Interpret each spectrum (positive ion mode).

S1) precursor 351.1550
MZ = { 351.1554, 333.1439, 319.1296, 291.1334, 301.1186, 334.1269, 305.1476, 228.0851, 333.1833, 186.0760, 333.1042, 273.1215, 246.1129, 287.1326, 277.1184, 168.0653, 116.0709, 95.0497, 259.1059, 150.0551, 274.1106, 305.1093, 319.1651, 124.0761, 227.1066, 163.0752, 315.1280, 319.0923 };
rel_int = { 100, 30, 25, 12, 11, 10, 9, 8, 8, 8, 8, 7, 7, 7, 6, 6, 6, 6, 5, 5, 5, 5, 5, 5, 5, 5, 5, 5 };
label = ["C17H23N2O6+ precursor", "", "C16H19N2O5+", "", "C16H17N2O4+", "", "", "", "", "C8H12NO4+", "", "C12H19NO6+•", "C14H16NO3+", "", "C14H17N2O4+", "C8H10NO3+", "C5H10NO2+", "C6H7O+", "C11H17NO6+•", "C8H8NO2+", "", "", "", "C7H10NO+", "C15H15O2+", "C10H11O2+", "", ""]
-> The ion is C17H23N2O6+. Retention time: 3.6 min.

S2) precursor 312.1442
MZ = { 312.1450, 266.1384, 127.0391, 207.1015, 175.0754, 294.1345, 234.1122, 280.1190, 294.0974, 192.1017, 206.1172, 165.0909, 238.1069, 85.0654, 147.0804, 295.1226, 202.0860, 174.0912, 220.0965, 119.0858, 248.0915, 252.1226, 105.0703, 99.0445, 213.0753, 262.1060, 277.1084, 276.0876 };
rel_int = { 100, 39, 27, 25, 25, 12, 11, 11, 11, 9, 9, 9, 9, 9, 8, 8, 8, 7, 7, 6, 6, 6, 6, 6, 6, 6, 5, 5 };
label = ["C15H22NO6+ precursor", "", "C6H7O3+", "C12H15O3+", "C11H11O2+", "C15H20NO5+", "C13H16NO3+", "C14H18NO5+", "", "C11H14NO2+", "C12H16NO2+", "C10H13O2+", "", "C5H9O+", "C10H11O+", "", "C12H12NO2+", "C11H12NO+", "", "C9H11+", "", "", "C8H9+", "C5H7O2+", "", "", "C15H17O5+", ""]
-> Likely formula C15H21NO6 ([M+H]+, ion C15H22NO6+). Retention time: 3.6 min.
Ranked candidates for C15H21NO6 [M+H]+: Domoic acid, CC(=CC=CC(C)C(=O)O)C1CNC(C(=O)O)C1CC(=O)O 0.17; other 0.83

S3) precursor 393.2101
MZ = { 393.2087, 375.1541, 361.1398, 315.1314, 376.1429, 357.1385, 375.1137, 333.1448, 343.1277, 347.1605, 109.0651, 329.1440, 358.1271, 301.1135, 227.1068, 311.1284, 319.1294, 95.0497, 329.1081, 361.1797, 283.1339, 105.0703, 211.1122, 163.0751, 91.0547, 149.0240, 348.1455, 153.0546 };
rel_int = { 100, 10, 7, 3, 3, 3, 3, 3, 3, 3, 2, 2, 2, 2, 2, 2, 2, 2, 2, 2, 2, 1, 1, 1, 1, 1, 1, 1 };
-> The ion is C16H34NaO9+. Another ion of the same compound would help confirm this. Retention time: 3.6 min.

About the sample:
Source given for the study: environmental samples
Instrument: Q Exactive
Preparation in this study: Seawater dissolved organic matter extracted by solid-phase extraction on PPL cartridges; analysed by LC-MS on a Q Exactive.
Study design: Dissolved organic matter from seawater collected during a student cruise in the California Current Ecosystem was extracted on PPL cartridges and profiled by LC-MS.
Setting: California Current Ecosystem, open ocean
Extract: solid-phase extraction, PPL cartridge
Material: seawater dissolved organic matter
Project: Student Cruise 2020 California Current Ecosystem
